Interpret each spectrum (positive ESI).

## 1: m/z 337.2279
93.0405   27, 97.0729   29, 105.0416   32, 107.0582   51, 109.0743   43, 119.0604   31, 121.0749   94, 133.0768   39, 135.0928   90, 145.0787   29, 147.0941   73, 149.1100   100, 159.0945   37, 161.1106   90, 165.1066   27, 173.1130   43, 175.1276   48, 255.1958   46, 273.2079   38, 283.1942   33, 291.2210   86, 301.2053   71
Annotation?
Losses from the precursor: 2 H2O to 301.2053, CH2O2 to 291.2210. Low-mass fragments fit 119.0604 C7H7N2+. Retention 4.7 min.

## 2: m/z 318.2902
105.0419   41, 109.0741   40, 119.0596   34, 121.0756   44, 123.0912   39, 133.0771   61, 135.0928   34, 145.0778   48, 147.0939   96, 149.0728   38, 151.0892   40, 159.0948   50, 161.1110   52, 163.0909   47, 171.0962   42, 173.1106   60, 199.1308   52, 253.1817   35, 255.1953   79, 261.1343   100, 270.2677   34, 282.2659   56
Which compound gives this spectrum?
Low-mass fragments fit 123.0912 C7H11N2+, 121.0756 C7H9N2+. Retention 4.7 min.

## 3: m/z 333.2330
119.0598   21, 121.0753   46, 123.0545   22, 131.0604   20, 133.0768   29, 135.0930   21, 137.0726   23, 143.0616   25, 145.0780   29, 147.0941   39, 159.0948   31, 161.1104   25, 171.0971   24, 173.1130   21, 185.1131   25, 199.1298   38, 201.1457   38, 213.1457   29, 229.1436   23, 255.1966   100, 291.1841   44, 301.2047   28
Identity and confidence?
Low-mass fragments fit 131.0604 C8H7N2+. Retention 4.7 min.

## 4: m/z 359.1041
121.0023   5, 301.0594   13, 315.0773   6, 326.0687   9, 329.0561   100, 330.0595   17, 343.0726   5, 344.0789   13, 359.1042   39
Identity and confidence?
Probably not a sample metabolite as such: iron adduct ion, FeC14H25NO6+. (p = 0.82). Retention 4.7 min.

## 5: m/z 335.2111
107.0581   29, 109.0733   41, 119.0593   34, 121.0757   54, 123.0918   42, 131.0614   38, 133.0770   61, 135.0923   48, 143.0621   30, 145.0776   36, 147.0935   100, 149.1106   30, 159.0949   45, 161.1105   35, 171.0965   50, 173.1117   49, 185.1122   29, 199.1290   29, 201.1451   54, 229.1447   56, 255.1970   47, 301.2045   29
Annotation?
Low-mass fragments fit 123.0918 C7H11N2+, 121.0757 C7H9N2+. Retention 4.7 min.

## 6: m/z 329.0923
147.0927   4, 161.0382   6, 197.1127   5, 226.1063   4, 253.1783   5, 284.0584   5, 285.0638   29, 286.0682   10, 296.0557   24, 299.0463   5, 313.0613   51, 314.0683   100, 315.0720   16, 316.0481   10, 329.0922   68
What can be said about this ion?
Ranked ion formulas (unconfirmed): C20H13N2O3+, score 0.13. Retention 4.7 min.

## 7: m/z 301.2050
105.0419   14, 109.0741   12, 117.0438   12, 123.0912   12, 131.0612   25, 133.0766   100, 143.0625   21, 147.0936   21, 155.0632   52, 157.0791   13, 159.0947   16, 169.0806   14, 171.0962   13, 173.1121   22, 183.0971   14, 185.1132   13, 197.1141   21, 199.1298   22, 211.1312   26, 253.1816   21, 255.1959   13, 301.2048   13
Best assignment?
Low-mass fragments fit 123.0912 C7H11N2+. Retention 4.8 min.

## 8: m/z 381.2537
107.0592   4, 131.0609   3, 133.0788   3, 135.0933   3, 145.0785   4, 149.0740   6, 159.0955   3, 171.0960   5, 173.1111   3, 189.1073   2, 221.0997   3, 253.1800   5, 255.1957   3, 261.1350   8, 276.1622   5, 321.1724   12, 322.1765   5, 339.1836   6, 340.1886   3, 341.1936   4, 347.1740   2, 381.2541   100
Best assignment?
Unassigned. Retention 4.8 min.

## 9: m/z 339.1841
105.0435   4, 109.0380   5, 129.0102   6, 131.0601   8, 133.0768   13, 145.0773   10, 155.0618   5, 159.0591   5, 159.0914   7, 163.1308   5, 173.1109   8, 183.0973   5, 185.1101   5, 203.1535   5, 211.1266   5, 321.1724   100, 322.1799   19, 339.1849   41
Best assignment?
Losses from the precursor: H2O to 321.1724. Low-mass fragments fit 159.0914 C10H11N2+, 131.0601 C8H7N2+. Ranked ion formulas (unconfirmed): C18H28ClN2O2+, score 0.32; C17H28N2O3P+, score 0.14. Retention 4.8 min.

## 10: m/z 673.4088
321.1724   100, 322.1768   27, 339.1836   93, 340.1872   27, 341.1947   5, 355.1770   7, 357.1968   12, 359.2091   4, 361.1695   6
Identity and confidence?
Best ion formula, uncertain: C40H58NaO7+. Another ion of the same compound would help confirm this. Retention 4.8 min.

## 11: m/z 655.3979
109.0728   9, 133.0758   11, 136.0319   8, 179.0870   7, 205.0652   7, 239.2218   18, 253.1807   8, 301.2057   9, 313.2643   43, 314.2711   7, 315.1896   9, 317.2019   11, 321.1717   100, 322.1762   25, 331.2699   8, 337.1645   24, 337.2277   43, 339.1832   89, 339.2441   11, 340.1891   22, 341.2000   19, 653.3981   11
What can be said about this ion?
Best ion formula, uncertain: C40H56NaO6+. A better scan would help confirm this. Retention 4.9 min.

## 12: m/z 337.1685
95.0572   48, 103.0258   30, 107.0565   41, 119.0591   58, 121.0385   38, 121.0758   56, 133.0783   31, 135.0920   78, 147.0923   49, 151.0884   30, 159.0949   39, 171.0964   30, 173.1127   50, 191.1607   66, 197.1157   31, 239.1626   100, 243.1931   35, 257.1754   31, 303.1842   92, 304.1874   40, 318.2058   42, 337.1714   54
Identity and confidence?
Low-mass fragments fit 135.0920 C8H11N2+, 121.0758 C7H9N2+. Retention 4.9 min.

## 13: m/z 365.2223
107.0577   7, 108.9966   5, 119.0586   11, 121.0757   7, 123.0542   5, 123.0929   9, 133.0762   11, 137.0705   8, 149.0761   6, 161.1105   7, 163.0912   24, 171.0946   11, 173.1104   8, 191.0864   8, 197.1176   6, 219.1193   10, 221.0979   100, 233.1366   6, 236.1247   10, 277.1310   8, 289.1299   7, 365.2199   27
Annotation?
Low-mass fragments fit 137.0705 C7H9N2O+, 133.0762 C8H9N2+, 121.0757 C7H9N2+. Retention 4.9 min.

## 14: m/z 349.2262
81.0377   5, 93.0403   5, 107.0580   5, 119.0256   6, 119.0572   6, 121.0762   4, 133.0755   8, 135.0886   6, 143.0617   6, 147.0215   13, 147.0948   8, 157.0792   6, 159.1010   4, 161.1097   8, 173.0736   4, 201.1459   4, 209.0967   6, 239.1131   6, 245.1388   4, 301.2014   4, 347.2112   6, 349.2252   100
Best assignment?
Low-mass fragments fit 133.0755 C8H9N2+, 121.0762 C7H9N2+. Retention 5.1 min.

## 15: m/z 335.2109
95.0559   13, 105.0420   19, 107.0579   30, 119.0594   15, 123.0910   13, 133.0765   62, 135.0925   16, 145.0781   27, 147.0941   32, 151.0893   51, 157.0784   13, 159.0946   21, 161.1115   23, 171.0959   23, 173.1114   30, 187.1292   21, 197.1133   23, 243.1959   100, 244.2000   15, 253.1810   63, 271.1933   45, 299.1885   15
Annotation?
Losses from the precursor: 2 H2O to 299.1885, CH2O2 + H2O to 271.1933. Low-mass fragments fit 133.0765 C8H9N2+. Retention 5.1 min.

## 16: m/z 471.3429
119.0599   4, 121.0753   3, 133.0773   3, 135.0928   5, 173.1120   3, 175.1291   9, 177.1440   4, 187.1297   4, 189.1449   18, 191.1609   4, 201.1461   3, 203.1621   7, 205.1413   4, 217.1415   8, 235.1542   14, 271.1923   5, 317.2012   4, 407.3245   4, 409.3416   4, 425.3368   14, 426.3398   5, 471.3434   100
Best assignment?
Losses from the precursor: CH2O2 to 425.3368. Low-mass fragments fit 119.0599 C7H7N2+. Retention 5.2 min.

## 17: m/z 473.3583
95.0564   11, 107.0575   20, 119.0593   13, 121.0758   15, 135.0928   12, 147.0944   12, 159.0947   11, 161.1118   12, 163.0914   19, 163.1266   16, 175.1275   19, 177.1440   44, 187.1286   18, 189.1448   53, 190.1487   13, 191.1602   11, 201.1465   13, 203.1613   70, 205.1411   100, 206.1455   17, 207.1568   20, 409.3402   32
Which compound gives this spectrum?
Losses from the precursor: CH2O2 + H2O to 409.3402. Low-mass fragments fit 121.0758 C7H9N2+. Retention 5.2 min.

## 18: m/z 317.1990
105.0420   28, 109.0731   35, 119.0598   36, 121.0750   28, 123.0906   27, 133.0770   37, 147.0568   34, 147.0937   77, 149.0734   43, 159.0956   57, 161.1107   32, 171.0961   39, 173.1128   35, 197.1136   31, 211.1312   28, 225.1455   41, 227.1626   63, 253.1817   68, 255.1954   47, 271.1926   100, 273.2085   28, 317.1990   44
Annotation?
Losses from the precursor: CO2 to 273.2085, CH2O2 to 271.1926, CH2O2 + H2O to 253.1817. Retention 5.2 min.

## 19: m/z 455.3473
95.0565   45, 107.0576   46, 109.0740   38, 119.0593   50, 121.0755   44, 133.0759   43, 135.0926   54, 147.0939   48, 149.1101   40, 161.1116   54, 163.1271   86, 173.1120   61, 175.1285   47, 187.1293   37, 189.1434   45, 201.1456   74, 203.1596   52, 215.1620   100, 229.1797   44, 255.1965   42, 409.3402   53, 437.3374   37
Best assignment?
Losses from the precursor: CH2O2 to 409.3402. Low-mass fragments fit 133.0759 C8H9N2+, 121.0755 C7H9N2+. Retention 5.3 min.

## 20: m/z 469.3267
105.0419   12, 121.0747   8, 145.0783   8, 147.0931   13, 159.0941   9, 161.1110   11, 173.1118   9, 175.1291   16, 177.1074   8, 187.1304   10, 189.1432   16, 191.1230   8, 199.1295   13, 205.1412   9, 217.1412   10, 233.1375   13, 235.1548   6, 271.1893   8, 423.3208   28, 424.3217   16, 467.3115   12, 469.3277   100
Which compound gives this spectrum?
Losses from the precursor: CH2O2 to 423.3208. Retention 5.4 min.

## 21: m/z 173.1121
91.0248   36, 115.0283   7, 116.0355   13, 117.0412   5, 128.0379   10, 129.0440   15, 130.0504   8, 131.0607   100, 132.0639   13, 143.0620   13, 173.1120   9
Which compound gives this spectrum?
No annotation. Retention 5.5 min.

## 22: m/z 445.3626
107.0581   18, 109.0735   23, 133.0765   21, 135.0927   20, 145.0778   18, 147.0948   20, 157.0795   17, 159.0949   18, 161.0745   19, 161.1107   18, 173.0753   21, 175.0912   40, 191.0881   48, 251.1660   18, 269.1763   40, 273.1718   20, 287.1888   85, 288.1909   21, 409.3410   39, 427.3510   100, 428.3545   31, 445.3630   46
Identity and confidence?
Losses from the precursor: H2O to 427.3510, 2 H2O to 409.3410. Low-mass fragments fit 133.0765 C8H9N2+. Retention 5.5 min.

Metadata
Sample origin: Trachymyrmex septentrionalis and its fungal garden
MS platform: impact HD
This injection: material: fungus garden; latitude and longitude as deposited: 34.59 N, 78.45 W; extract: dichloromethane:methanol 2:1
Project: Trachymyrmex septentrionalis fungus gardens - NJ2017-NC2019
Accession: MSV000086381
